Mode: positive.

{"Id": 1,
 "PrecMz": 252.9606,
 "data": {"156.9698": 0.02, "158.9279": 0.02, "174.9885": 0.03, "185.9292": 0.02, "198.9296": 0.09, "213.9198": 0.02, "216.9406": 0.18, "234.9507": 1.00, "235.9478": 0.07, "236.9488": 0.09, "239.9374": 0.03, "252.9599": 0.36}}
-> Likely inorganic or metal-containing ion. Estimated probability 0.80. It comes off at 0.1 min.

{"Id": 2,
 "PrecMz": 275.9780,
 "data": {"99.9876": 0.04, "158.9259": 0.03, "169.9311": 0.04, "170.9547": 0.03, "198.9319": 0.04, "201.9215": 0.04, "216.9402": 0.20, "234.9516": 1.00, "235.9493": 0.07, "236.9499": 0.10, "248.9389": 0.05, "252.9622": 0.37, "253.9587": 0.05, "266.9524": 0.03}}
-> Likely inorganic or metal-containing ion. Estimated probability 0.80. It comes off at 0.1 min.

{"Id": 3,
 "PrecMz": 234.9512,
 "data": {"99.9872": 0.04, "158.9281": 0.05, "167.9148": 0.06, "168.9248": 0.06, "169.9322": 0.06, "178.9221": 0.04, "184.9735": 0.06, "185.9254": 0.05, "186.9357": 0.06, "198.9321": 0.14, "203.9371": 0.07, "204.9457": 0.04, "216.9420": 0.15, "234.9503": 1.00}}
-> Likely inorganic or metal-containing ion. Estimated probability 0.80. It comes off at 0.1 min.

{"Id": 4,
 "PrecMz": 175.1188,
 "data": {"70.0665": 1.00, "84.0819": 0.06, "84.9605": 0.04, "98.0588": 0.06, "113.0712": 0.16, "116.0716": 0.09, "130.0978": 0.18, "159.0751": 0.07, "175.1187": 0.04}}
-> Composition C6H15N4O2+; not identified further. A better scan would help confirm this. It comes off at 0.3 min.

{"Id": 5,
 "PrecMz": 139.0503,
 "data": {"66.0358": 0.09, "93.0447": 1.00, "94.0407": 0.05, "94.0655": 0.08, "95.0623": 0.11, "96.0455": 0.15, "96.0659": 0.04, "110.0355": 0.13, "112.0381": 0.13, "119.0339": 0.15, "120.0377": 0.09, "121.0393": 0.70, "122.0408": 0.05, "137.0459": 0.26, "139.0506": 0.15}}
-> [M+H]+ of C6H6N2O2, probably Urocanic acid, O=C(O)C=Cc1cnc[nH]1. Likely class: Azoles. Estimated probability 0.83. It comes off at 0.3 min.
Possible structures for C6H6N2O2 [M+H]+ (probability): 0.83 Urocanic acid, O=C(O)C=Cc1cnc[nH]1 | 0.06 2-(1H-pyrimidin-6-ylidene)acetic acid, O=C(O)C=C1C=CN=CN1 | 0.11 none of these
Annotated peaks: 121.0393: C6H5N2O+ loss of H2O | 93.0447: C5H5N2+ loss of CH2O2

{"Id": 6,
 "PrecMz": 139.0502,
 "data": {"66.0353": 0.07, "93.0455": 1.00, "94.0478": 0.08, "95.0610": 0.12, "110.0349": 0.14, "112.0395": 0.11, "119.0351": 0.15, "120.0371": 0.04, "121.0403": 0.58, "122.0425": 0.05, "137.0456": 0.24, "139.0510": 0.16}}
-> [M+H]+ of C6H6N2O2, probably Urocanic acid, O=C(O)C=Cc1cnc[nH]1. Likely class: Azoles. Estimated probability 0.83. It comes off at 0.4 min.
Possible structures for C6H6N2O2 [M+H]+ (probability): 0.83 Urocanic acid, O=C(O)C=Cc1cnc[nH]1 | 0.06 2-(1H-pyrimidin-6-ylidene)acetic acid, O=C(O)C=C1C=CN=CN1 | 0.11 none of these
Annotated peaks: 121.0403: C6H5N2O+ loss of H2O | 112.0395: C5H6NO2+ loss of HCN | 95.0610: C5H7N2+ loss of CO2 | 93.0455: C5H5N2+ loss of CH2O2

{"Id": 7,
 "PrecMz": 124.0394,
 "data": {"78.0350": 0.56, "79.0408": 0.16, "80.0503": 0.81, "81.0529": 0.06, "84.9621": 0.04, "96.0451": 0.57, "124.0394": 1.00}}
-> [M+H]+ of C6H5NO2, probably nicotinic acid, O=C(O)c1cccnc1. Estimated probability 0.89. It comes off at 0.4 min.
Possible structures for C6H5NO2 [M+H]+ (probability): 0.89 nicotinic acid, O=C(O)c1cccnc1 | 0.11 none of these
Annotated peaks: 124.0394: C6H6NO2+ precursor | 96.0451: C5H6NO+ loss of CO | 80.0503: C5H6N+ loss of CO2

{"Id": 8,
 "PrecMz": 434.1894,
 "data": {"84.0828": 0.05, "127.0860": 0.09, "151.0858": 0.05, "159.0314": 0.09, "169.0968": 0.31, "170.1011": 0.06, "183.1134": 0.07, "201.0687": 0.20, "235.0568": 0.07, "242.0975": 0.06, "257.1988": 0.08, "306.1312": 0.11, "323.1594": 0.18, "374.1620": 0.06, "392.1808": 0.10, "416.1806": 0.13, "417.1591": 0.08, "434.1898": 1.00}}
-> Tentative composition C17H32N5O4S2+. Estimated probability 0.53. It comes off at 0.6 min.
Annotated peaks: 434.1898: C17H32N5O4S2+ precursor | 306.1312: C12H24N3O2S2+ | 242.0975: C12H18O3S+• | 201.0687: C8H13N2O2S+ | 183.1134: C9H15N2O2+ | 169.0968: C8H13N2O2+ | 159.0314: C9H5NO2+• | 151.0858: C8H11N2O+ | 127.0860: C6H11N2O+

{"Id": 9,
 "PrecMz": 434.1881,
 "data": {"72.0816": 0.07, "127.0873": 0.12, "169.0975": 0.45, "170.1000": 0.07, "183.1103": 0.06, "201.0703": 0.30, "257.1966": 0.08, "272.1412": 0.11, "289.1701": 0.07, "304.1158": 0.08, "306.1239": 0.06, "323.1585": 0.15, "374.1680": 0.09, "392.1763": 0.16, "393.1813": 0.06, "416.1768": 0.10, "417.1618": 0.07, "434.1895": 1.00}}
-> Ion C17H32N5O4S2+, likely [M+H]+ of C17H31N5O4S2; structure open. A better scan would help confirm this. Estimated probability 0.80. It comes off at 0.6 min.
Annotated peaks: 434.1895: C17H32N5O4S2+ precursor | 417.1618: C17H29N4O4S2+ loss of NH3 | 374.1680: C15H28N5O2S2+ loss of C2H4O2 | 306.1239: C10H20N5O4S+ | 289.1701: C12H25N4O2S+ | 257.1966: C12H25N4O2+ | 169.0975: C8H13N2O2+ | 127.0873: C6H11N2O+ | 72.0816: C4H10N+

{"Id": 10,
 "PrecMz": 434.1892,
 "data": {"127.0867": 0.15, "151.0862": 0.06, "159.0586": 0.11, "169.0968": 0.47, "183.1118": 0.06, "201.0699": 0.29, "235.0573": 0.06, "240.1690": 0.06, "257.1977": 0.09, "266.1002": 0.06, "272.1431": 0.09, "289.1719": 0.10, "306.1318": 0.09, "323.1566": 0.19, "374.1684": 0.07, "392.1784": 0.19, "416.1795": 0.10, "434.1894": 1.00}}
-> Ion C17H32N5O4S2+, likely [M+H]+ of C17H31N5O4S2; structure open. Likely class: Carboxylic acids and derivatives. Estimated probability 0.84. It comes off at 1.0 min.
Annotated peaks: 434.1894: C17H32N5O4S2+ precursor | 416.1795: C17H30N5O3S2+ loss of H2O | 392.1784: C15H30N5O3S2+ loss of C2H2O | 374.1684: C15H28N5O2S2+ loss of C2H4O2 | 323.1566: C12H27N4O2S2+ | 272.1431: C12H22N3O2S+ | 257.1977: C12H25N4O2+ | 169.0968: C8H13N2O2+ | 159.0586: C6H11N2OS+ | 151.0862: C8H11N2O+ | 127.0867: C6H11N2O+

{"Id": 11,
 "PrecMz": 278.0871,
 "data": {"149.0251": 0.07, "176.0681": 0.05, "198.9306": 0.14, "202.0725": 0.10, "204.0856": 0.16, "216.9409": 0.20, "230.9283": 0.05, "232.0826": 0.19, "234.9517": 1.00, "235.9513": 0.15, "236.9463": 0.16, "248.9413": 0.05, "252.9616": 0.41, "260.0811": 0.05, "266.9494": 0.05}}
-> Mass differences fit CH2O2 to 232.0826, C2H2O3 to 204.0856. Formula: undetermined. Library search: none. It comes off at 1.1 min.

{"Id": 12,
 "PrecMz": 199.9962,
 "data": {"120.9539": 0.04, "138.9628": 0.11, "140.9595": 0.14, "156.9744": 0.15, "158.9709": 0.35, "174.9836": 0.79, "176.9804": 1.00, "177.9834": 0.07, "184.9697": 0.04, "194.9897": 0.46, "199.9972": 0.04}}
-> Likely inorganic or metal-containing ion. Estimated probability 0.80. It comes off at 1.3 min.

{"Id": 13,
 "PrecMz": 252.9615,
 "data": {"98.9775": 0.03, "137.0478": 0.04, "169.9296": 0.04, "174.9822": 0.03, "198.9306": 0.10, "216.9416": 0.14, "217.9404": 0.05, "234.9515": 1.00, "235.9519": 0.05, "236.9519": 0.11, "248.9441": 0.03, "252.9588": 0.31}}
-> Likely inorganic or metal-containing ion. Estimated probability 0.80. It comes off at 1.3 min.

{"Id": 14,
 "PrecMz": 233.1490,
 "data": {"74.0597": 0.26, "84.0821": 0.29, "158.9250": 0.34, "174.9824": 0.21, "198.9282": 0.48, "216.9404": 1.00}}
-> Composition C10H21N2O4+; not identified further. A better scan would help confirm this. Much of the strong signal is not assigned to this ion. It comes off at 1.5 min.

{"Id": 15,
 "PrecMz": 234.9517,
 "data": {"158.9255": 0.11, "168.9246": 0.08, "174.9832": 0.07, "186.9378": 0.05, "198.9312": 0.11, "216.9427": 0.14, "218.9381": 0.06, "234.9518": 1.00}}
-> Likely inorganic or metal-containing ion. Estimated probability 0.80. It comes off at 1.7 min.

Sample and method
Organism: Mus musculus
Instrument: maXis
Study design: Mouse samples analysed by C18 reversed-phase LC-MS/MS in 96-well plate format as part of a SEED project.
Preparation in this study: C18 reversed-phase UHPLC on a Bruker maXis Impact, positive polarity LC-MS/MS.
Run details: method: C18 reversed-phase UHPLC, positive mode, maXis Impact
Title: SEED - select analysis files
